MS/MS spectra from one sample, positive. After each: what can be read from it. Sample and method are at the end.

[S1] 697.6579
641.3877 [7]
635.2861 [8]
437.2126 [10]
370.0725 [10]
361.3234 [19]
360.3220 [100] = C22H43NNaO+
352.9625 [9]
232.9102 [8]
226.9490 [11]
158.9639 [14]
Annotation: Ion formula C44H86N2NaO2+; adduct and structure open. A better scan would help confirm this. Observed at 384 s.

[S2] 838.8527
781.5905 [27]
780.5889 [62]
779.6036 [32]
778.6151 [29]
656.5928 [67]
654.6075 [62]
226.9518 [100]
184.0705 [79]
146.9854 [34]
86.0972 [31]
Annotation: Low-mass fragments fit 86.0972 C5H12N+. No confident formula. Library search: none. Observed at 389 s.

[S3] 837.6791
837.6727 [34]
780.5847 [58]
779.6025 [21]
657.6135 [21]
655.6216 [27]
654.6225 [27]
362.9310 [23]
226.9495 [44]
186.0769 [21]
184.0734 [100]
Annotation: Ion formula probably C49H94N2O6P+. A better scan would help confirm this. Observed at 390 s.

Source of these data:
Organism: Cutibacterium acnes
Acquired on: maXis
Preparation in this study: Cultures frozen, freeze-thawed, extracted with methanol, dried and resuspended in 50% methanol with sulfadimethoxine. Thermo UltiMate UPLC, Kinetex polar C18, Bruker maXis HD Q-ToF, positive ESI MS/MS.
Medium: fecal culture medium with bile salts
Time: 72 h anaerobic incubation
Strain: Propionibacterium acnes HL030PA1
Material: bacterial culture
Extract: methanol
Method: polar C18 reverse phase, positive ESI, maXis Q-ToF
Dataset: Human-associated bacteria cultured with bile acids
